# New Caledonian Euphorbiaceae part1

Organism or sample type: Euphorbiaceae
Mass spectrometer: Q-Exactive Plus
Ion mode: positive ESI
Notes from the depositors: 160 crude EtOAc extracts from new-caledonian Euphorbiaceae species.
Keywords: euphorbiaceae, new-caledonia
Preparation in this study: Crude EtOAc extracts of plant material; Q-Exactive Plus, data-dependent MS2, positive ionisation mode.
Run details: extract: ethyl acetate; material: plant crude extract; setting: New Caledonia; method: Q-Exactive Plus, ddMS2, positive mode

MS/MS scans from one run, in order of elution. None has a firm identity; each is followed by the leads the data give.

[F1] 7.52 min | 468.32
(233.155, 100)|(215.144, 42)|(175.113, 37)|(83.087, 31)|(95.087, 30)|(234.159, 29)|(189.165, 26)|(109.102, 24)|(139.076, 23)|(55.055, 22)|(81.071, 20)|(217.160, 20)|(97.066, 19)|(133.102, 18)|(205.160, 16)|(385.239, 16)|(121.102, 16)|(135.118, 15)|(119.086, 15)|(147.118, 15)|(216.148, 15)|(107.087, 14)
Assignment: Low-mass fragments fit 139.076 C8H11O2+, 119.086 C9H11+. No confident formula. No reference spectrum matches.

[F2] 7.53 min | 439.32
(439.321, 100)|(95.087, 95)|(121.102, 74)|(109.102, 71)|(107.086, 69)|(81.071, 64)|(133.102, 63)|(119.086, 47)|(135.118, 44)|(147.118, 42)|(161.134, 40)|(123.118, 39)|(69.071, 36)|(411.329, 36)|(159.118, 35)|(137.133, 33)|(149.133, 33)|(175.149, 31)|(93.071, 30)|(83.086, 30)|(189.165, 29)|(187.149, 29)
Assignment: Low-mass fragments fit 159.118 C12H15+, 149.133 C11H17+, 137.133 C10H17+, 119.086 C9H11+, 107.086 C8H11+. No confident formula. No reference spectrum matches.

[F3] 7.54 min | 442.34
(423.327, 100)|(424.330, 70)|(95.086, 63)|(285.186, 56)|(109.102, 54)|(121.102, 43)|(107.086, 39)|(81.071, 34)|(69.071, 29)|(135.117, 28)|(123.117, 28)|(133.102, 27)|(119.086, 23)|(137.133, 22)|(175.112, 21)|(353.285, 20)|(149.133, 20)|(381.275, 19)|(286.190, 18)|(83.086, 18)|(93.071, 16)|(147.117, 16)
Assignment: Tentative composition C29H45O3+. The selected precursor is its M+1 isotope peak.

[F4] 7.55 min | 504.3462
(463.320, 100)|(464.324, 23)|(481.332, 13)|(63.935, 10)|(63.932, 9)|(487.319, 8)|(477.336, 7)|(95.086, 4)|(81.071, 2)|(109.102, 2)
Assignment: No confident formula. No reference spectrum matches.

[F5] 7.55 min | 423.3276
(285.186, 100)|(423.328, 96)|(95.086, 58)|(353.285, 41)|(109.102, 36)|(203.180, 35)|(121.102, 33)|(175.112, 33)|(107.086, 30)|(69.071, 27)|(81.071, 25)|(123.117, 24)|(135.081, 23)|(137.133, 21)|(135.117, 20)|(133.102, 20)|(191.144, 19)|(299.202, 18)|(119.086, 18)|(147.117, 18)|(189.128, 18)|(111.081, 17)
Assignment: Low-mass fragments fit 137.133 C10H17+, 135.081 C9H11O+, 119.086 C9H11+, 111.081 C7H11O+, 109.102 C8H13+, 107.086 C8H11+, 95.086 C7H11+, 81.071 C6H9+. No confident formula. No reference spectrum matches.

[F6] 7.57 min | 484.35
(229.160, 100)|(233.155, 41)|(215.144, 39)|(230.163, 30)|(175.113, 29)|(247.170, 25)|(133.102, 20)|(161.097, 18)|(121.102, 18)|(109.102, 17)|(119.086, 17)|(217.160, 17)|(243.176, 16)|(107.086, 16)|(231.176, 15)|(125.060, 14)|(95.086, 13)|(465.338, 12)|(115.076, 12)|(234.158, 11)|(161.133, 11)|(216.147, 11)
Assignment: Low-mass fragments fit 161.133 C12H17+, 125.060 C7H9O2+, 119.086 C9H11+, 115.076 C6H11O2+, 109.102 C8H13+, 107.086 C8H11+, 95.086 C7H11+. No confident formula. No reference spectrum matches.

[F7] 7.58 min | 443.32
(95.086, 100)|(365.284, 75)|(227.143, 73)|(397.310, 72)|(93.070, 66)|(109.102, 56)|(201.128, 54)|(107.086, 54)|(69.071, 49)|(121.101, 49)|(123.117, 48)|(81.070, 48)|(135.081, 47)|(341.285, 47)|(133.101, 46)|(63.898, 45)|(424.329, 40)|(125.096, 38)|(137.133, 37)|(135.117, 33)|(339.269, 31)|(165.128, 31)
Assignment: Low-mass fragments fit 165.128 C11H17O+, 137.133 C10H17+, 135.081 C9H11O+, 125.096 C8H13O+, 109.102 C8H13+, 107.086 C8H11+, 95.086 C7H11+, 93.070 C7H9+, 81.070 C6H9+, 69.071 C5H9+. No confident formula. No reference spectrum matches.

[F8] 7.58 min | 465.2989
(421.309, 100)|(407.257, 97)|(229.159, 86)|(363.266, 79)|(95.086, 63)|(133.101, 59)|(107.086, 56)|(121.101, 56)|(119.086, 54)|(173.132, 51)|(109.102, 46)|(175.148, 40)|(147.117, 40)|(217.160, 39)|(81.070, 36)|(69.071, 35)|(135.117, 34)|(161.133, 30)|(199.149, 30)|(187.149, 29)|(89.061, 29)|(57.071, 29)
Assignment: Low-mass fragments fit 173.132 C13H17+, 161.133 C12H17+, 119.086 C9H11+, 109.102 C8H13+, 107.086 C8H11+, 95.086 C7H11+, 89.061 C4H9O2+, 81.070 C6H9+, 69.071 C5H9+, 57.071 C4H9+. Possible markers: 89.061 (polyethylene glycol unit). No confident formula. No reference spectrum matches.

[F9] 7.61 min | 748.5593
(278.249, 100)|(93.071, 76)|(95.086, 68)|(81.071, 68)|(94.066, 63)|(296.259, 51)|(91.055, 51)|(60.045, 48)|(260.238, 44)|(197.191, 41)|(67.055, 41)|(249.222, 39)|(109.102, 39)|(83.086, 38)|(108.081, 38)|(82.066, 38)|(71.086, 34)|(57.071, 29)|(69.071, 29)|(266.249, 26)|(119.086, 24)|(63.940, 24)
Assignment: Low-mass fragments fit 119.086 C9H11+, 109.102 C8H13+, 108.081 C7H10N+, 95.086 C7H11+, 94.066 C6H8N+, 93.071 C7H9+, 91.055 C7H7+, 83.086 C6H11+, 82.066 C5H8N+, 81.071 C6H9+, 69.071 C5H9+, 67.055 C5H7+. Possible markers: 91.055 (benzyl or tropylium). No confident formula. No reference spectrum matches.

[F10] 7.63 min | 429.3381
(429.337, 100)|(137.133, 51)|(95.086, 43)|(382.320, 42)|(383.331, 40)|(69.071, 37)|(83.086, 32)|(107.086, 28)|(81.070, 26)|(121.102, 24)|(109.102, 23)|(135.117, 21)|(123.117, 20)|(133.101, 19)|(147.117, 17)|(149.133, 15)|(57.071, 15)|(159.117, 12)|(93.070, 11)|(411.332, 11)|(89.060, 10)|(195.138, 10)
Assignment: Low-mass fragments fit 159.117 C12H15+, 149.133 C11H17+, 137.133 C10H17+, 109.102 C8H13+, 107.086 C8H11+, 95.086 C7H11+, 93.070 C7H9+, 89.060 C4H9O2+, 83.086 C6H11+, 81.070 C6H9+, 69.071 C5H9+, 57.071 C4H9+. Possible markers: 89.060 (polyethylene glycol unit). No confident formula. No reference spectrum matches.

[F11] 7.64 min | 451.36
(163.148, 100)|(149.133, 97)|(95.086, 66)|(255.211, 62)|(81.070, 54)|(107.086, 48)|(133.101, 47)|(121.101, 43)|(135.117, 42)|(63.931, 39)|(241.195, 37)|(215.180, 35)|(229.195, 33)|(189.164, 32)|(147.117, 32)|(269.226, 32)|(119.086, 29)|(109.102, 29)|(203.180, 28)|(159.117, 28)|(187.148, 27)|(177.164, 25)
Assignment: Low-mass fragments fit 163.148 C12H19+, 159.117 C12H15+, 149.133 C11H17+, 119.086 C9H11+, 109.102 C8H13+, 107.086 C8H11+, 95.086 C7H11+, 81.070 C6H9+. No confident formula. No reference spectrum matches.

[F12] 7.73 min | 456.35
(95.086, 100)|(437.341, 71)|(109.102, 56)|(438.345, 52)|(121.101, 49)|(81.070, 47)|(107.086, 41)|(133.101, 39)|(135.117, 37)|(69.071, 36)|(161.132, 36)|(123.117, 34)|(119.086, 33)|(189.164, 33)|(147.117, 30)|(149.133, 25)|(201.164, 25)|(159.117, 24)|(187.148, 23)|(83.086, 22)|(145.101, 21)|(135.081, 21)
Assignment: Low-mass fragments fit 161.132 C12H17+, 159.117 C12H15+, 149.133 C11H17+, 145.101 C11H13+, 135.081 C9H11O+, 119.086 C9H11+, 109.102 C8H13+, 107.086 C8H11+, 95.086 C7H11+, 83.086 C6H11+, 81.070 C6H9+, 69.071 C5H9+. No confident formula. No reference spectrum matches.

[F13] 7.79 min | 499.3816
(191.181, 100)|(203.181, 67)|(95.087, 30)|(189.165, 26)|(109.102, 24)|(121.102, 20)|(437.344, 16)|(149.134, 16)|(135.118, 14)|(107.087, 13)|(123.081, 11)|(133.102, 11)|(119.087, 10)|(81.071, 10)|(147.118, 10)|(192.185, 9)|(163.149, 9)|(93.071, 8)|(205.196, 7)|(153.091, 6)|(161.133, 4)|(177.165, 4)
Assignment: Low-mass fragments fit 163.149 C12H19+, 123.081 C8H11O+, 81.071 C6H9+. No confident formula. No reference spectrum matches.

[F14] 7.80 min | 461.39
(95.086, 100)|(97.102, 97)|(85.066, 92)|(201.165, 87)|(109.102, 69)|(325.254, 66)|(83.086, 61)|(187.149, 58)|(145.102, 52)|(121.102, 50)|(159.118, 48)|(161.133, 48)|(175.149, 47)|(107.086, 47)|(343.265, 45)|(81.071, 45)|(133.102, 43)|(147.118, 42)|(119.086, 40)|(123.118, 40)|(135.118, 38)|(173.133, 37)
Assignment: Low-mass fragments fit 173.133 C13H17+, 161.133 C12H17+, 159.118 C12H15+, 145.102 C11H13+, 119.086 C9H11+, 109.102 C8H13+, 107.086 C8H11+, 97.102 C7H13+, 95.086 C7H11+. No confident formula. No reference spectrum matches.

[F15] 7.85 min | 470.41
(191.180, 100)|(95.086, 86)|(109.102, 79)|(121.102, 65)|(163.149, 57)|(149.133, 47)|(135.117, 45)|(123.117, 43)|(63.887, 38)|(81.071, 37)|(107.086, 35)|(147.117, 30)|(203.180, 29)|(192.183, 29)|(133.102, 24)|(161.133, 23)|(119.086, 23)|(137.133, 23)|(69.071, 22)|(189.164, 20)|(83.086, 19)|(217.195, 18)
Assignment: Low-mass fragments fit 163.149 C12H19+, 161.133 C12H17+, 149.133 C11H17+, 137.133 C10H17+, 119.086 C9H11+, 109.102 C8H13+, 107.086 C8H11+, 95.086 C7H11+, 83.086 C6H11+, 81.071 C6H9+, 69.071 C5H9+. No confident formula. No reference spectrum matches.

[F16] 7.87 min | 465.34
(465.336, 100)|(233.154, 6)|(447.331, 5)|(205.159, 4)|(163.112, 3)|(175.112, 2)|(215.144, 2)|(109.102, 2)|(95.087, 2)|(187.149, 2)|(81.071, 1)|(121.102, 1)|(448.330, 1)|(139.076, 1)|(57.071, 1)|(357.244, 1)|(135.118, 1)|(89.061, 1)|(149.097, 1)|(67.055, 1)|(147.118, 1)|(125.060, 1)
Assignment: Low-mass fragments fit 163.112 C11H15O+, 149.097 C10H13O+, 139.076 C8H11O2+, 125.060 C7H9O2+, 109.102 C8H13+. No confident formula. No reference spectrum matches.

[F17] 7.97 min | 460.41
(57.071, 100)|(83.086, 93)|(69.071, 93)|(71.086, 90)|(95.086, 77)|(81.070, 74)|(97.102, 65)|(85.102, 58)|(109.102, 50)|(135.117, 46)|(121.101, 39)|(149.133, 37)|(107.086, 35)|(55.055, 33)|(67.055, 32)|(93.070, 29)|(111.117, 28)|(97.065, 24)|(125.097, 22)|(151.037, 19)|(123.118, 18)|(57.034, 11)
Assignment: Low-mass fragments fit 149.133 C11H17+, 125.097 C8H13O+, 111.117 C8H15+, 109.102 C8H13+, 107.086 C8H11+, 97.102 C7H13+, 97.065 C6H9O+, 95.086 C7H11+, 93.070 C7H9+, 85.102 C6H13+, 83.086 C6H11+, 81.070 C6H9+, 71.086 C5H11+, 69.071 C5H9+, 67.055 C5H7+, 57.071 C4H9+, 57.034 C3H5O+, 55.055 C4H7+. No confident formula. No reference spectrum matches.

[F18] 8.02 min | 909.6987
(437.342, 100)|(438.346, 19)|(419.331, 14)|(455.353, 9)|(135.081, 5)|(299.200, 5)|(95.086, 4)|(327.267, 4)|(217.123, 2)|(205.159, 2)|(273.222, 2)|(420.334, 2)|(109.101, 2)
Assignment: Low-mass fragments fit 135.081 C9H11O+. No confident formula. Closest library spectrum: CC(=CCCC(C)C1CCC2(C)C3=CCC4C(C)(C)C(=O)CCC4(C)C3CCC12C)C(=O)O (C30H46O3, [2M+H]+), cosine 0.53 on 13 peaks; too weak to name it.

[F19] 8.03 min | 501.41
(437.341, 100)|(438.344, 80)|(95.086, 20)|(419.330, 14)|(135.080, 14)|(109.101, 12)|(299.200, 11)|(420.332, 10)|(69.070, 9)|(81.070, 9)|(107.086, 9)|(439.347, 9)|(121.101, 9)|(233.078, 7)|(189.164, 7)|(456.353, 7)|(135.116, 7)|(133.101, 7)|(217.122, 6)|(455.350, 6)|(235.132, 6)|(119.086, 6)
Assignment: Low-mass fragments fit 119.086 C9H11+, 109.101 C8H13+, 107.086 C8H11+, 95.086 C7H11+, 81.070 C6H9+, 69.070 C5H9+. No confident formula. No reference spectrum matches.

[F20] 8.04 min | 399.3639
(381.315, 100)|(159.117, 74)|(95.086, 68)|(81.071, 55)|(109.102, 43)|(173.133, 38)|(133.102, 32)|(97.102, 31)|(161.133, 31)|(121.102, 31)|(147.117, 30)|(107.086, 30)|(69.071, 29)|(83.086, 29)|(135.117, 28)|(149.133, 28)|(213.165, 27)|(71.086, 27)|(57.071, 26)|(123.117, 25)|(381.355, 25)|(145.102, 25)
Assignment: Low-mass fragments fit 173.133 C13H17+, 161.133 C12H17+, 159.117 C12H15+, 149.133 C11H17+, 145.102 C11H13+, 109.102 C8H13+, 107.086 C8H11+, 97.102 C7H13+, 95.086 C7H11+, 83.086 C6H11+, 81.071 C6H9+. No confident formula. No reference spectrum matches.

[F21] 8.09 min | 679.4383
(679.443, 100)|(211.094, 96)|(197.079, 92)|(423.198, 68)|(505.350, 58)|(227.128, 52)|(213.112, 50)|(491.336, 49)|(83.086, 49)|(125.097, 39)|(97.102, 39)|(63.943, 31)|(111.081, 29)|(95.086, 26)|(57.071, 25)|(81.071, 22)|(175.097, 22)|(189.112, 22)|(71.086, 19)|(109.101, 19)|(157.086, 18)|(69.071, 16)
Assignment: Low-mass fragments fit 157.086 C8H13O3+, 125.097 C8H13O+, 111.081 C7H11O+, 109.101 C8H13+, 97.102 C7H13+, 95.086 C7H11+, 83.086 C6H11+, 81.071 C6H9+, 71.086 C5H11+, 69.071 C5H9+. No confident formula. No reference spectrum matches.

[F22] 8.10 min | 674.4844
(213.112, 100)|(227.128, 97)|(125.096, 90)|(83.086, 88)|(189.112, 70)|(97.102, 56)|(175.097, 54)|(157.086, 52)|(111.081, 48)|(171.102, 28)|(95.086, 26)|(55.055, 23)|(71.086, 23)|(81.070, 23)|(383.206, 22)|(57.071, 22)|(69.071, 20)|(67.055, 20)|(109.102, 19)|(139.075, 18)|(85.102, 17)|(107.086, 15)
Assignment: Low-mass fragments fit 157.086 C8H13O3+, 125.096 C8H13O+, 111.081 C7H11O+, 109.102 C8H13+, 107.086 C8H11+, 97.102 C7H13+, 95.086 C7H11+, 85.102 C6H13+, 83.086 C6H11+, 81.070 C6H9+, 71.086 C5H11+, 69.071 C5H9+, 67.055 C5H7+, 57.071 C4H9+, 55.055 C4H7+. No confident formula. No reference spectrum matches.
